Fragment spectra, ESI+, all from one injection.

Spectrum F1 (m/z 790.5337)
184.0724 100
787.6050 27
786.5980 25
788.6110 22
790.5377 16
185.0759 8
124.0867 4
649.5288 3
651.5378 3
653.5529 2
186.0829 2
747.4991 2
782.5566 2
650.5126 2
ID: The ion is C45H77NO8P+. Class: Glycerophospholipids. This scan alone may not settle the call. Retention 6.5 min.

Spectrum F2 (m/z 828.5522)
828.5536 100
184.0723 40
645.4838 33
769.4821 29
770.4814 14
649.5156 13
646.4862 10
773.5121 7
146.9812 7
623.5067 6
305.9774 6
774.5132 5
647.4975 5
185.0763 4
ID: Ion formula probably C46H80NNaO8P+. Class: Glycerophospholipids. Retention 6.2 min.
Annotated peaks: 828.5536: precursor; 769.4821: C43H71NaO8P+ (loss of C3H9N); 146.9812: C2H5NaO4P+

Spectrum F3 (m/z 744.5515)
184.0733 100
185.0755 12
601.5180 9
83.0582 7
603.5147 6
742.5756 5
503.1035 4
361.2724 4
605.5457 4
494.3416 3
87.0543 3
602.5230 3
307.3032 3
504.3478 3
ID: Ion formula probably C41H79NO8P+. Class: Glycerophospholipids. Retention 6.4 min.
Annotated peaks: 601.5180: C39H69O4+ (loss of C2H10NO4P); 361.2724: C23H37O3+

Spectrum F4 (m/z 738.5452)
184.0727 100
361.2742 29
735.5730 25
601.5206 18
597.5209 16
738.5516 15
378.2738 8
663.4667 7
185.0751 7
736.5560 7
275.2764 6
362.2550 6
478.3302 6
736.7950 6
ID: Ion formula probably C42H77NO7P+. Class: Glycerophospholipids. Retention 6.3 min.
Annotated peaks: 663.4667: C39H68O6P+ (loss of C3H9NO); 601.5206: C39H69O4+ (loss of C3H8NO3P); 597.5209: C40H69O3+ (loss of C2H8NO4P); 478.3302: C24H49NO6P+; 361.2742: C23H37O3+

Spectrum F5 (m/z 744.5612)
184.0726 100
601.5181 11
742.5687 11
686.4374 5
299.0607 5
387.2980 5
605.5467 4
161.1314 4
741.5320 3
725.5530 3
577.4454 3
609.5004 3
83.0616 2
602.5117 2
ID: Likely formula C41H78NO8P ([M+H]+, ion C41H79NO8P+). Class: Glycerophospholipids. This scan alone may not settle the call. Retention 6.4 min.
Annotated peaks: 601.5181: C39H69O4+ (loss of C2H10NO4P); 387.2980: C22H44O3P+

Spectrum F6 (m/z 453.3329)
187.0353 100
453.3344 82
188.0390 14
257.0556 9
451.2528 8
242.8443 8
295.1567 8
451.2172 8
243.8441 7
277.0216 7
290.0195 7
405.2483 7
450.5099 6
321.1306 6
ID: Ion formula probably C30H45O3+. This scan alone may not settle the call. Much of the strong signal is not assigned to this ion. Retention 6.5 min.

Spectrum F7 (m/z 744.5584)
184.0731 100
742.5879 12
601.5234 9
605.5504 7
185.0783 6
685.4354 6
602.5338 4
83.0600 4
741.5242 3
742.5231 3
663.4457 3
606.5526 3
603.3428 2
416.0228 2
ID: Likely formula C41H78NO8P ([M+H]+, ion C41H79NO8P+). Class: Glycerophospholipids. This scan alone may not settle the call. Retention 6.4 min.
Annotated peaks: 605.5504: C39H73O4+ (loss of C2H6NO4P)

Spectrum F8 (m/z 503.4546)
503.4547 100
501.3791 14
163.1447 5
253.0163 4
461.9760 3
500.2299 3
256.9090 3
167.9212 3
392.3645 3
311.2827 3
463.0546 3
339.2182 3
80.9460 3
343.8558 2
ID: The ion is C30H60N2NaO2+. Another ion of the same compound would help confirm this. Retention 6.5 min.

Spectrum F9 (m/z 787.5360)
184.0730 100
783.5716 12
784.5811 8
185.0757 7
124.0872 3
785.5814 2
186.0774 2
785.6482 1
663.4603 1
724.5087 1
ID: Ion formula probably C42H77NO10P+. What was isolated is the M+1 isotope of that ion. Retention 6.3 min.

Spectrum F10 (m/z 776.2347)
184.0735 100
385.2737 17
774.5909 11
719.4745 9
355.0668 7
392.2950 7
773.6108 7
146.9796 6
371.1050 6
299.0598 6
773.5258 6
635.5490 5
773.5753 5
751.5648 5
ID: Likely siloxane background ion. This scan alone may not settle the call. Retention 6.4 min.

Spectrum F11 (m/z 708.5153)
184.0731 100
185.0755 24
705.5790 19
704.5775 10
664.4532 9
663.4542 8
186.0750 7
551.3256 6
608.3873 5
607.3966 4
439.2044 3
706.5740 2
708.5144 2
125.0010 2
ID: Ion formula probably C37H75NO9P+. Class: Glycerophospholipids. This scan alone may not settle the call. Retention 6.2 min.
Candidates for C37H75NO9P [M]+, with the chance of each: 0.07 CCCCCCCCCCCCCCCC(=O)OCC(COP(=O)(O)OCC[N+](C)(C)C)OC(=O)CCCCCCCCCCCOC; 0.93 none of these
Annotated peaks: 708.5144: precursor; 664.4532: C34H67NO9P+ (loss of C3H8); 663.4542: C35H68O9P+ (loss of C2H7N); 608.3873: C30H59NO9P+ (loss of C7H16)

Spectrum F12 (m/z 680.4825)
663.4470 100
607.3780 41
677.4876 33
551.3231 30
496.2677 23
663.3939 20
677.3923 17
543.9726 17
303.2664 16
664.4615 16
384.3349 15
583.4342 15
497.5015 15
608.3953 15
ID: Ion formula probably C42H67NO4P+. This scan alone may not settle the call. Retention 6.2 min.

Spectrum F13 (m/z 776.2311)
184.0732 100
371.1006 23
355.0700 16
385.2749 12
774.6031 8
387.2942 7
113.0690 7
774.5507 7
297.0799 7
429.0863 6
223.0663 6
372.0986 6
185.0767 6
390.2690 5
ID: Likely siloxane background ion. This scan alone may not settle the call. Retention 6.4 min.

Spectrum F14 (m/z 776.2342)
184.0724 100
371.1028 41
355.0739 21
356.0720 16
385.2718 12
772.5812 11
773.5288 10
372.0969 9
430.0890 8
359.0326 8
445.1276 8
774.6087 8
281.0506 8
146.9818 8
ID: Likely siloxane background ion. This scan alone may not settle the call. Retention 6.4 min.

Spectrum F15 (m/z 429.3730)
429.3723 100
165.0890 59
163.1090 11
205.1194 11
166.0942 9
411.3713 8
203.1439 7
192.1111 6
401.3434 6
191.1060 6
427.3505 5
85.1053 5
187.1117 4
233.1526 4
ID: The ion is C29H49O2+. This scan alone may not settle the call. Retention 6.5 min.
Annotated peaks: 429.3723: precursor; 401.3434: C27H45O2+ (loss of C2H4); 233.1526: C15H21O2+ (loss of C14H28); 205.1194: C13H17O2+; 203.1439: C14H19O+; 191.1060: C12H15O2+; 187.1117: C13H15O+; 165.0890: C10H13O2+

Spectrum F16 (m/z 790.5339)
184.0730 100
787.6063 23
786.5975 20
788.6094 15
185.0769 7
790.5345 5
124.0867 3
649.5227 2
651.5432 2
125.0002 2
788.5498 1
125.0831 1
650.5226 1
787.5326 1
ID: The ion is C45H77NO8P+. Class: Glycerophospholipids. This scan alone may not settle the call. Retention 6.4 min.

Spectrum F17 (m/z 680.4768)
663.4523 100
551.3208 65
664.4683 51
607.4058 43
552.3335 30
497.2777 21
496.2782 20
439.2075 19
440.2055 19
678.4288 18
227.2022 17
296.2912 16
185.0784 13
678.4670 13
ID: Ion formula probably C42H67NO4P+. This scan alone may not settle the call. Retention 6.2 min.
Annotated peaks: 663.4523: C42H64O4P+ (loss of NH3); 551.3208: C34H48O4P+ (loss of C8H19N); 497.2777: C30H42O4P+ (loss of C12H25N); 296.2912: C19H38NO+

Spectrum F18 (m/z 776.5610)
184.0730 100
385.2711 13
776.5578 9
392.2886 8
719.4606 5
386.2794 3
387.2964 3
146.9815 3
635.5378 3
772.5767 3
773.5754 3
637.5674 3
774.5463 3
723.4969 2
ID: Tentatively the lipid PE O-40:7 (C45H78NO7P, [M+H]+). Retention 6.5 min.
Annotated peaks: 776.5578: precursor; 392.2886: C20H43NO4P+

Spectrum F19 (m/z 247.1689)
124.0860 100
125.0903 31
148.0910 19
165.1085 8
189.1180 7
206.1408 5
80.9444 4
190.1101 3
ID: Ion formula probably C12H19N6+. This scan alone may not settle the call. Retention 6.5 min.
Annotated peaks: 206.1408: C10H16N5+ (loss of C2H3N); 124.0860: C6H10N3+ (loss of C6H9N3)

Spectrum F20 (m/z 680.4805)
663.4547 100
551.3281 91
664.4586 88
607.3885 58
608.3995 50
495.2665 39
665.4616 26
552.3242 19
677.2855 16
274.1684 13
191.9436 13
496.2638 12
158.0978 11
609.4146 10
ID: Likely Tris(2,4-di-tert-butylphenyl)phosphate, CC(C)(C)c1ccc(OP(=O)(Oc2ccc(C(C)(C)C)cc2C(C)(C)C)Oc2ccc(C(C)(C)C)cc2C(C)(C)C)c(C(C)(C)C)c1 (C42H63O4P, [M+NH4]+). Retention 6.2 min.
Candidates for C42H63O4P [M+NH4]+, with the chance of each: 0.79 Tris(2,4-di-tert-butylphenyl)phosphate, CC(C)(C)c1ccc(OP(=O)(Oc2ccc(C(C)(C)C)cc2C(C)(C)C)Oc2ccc(C(C)(C)C)cc2C(C)(C)C)c(C(C)(C)C)c1; 0.21 none of these
Annotated peaks: 663.4547: C42H64O4P+ (loss of NH3); 607.3885: C38H56O4P+ (loss of C4H11N); 552.3242: C33H47NO4P+ (loss of C9H20); 551.3281: C34H48O4P+ (loss of C8H19N); 496.2638: C29H39NO4P+ (loss of C13H28); 495.2665: C30H40O4P+ (loss of C12H27N)

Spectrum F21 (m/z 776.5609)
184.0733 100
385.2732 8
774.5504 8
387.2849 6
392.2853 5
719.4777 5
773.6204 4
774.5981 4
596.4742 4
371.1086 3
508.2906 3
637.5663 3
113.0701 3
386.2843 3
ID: Ion formula probably C45H79NO7P+. Retention 6.4 min.
Annotated peaks: 387.2849: C25H39O3+

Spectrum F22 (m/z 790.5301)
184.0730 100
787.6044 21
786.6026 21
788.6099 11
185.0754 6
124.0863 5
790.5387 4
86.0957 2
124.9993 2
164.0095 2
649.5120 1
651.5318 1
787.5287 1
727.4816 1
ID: Ion formula probably C45H77NO8P+. Retention 6.4 min.

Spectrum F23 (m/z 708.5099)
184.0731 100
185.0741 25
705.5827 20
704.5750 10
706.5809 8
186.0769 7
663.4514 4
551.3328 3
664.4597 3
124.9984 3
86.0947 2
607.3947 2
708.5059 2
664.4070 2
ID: Ion formula probably C37H75NO9P+. Class: Glycerophospholipids. Retention 6.2 min.
Candidates for C37H75NO9P [M]+, with the chance of each: 0.09 CCCCCCCCCCCCCCCC(=O)OCC(COP(=O)(O)OCC[N+](C)(C)C)OC(=O)CCCCCCCCCCCOC; 0.91 none of these
Annotated peaks: 708.5059: precursor; 663.4514: C35H68O9P+ (loss of C2H7N)

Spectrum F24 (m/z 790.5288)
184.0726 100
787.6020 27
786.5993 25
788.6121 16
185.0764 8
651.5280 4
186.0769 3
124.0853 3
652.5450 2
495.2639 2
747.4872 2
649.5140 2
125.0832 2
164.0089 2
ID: Ion formula probably C45H77NO8P+. Retention 6.4 min.

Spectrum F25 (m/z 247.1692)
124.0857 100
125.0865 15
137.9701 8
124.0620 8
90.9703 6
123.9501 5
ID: Ion formula probably C12H19N6+. This scan alone may not settle the call. Retention 6.4 min.
Annotated peaks: 124.0857: C6H10N3+ (loss of C6H9N3)

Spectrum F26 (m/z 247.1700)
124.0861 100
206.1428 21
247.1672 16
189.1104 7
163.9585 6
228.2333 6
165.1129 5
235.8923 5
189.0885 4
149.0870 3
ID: Ion formula probably C16H23O2+. This scan alone may not settle the call. Retention 6.3 min.

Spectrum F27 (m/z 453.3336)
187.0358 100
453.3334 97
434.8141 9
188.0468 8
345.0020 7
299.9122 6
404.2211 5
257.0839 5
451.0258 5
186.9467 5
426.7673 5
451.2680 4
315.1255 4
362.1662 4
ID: Ion formula probably C30H45O3+. This scan alone may not settle the call. Much of the strong signal is not assigned to this ion. Retention 6.5 min.

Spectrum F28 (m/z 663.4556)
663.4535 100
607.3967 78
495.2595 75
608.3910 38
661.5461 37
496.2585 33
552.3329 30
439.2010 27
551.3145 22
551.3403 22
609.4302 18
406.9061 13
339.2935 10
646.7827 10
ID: Likely formula C42H63O4P ([M+H]+, ion C42H64O4P+). Retention 6.2 min.

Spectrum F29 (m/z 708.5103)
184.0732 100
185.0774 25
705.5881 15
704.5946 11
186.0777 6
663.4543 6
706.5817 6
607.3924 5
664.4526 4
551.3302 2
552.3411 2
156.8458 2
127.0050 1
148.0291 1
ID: Ion formula probably C37H75NO9P+. Class: Glycerophospholipids. This scan alone may not settle the call. Retention 6.2 min.
Candidates for C37H75NO9P [M]+, with the chance of each: 0.07 CCCCCCCCCCCCCCCC(=O)OCC(COP(=O)(O)OCC[N+](C)(C)C)OC(=O)CCCCCCCCCCCOC; 0.93 none of these
Annotated peaks: 664.4526: C34H67NO9P+ (loss of C3H8); 663.4543: C35H68O9P+ (loss of C2H7N); 607.3924: C31H60O9P+ (loss of C6H15N)

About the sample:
Mass spectrometer: maXis
Run type: blank
Data set: DrugMetabolism
Tags: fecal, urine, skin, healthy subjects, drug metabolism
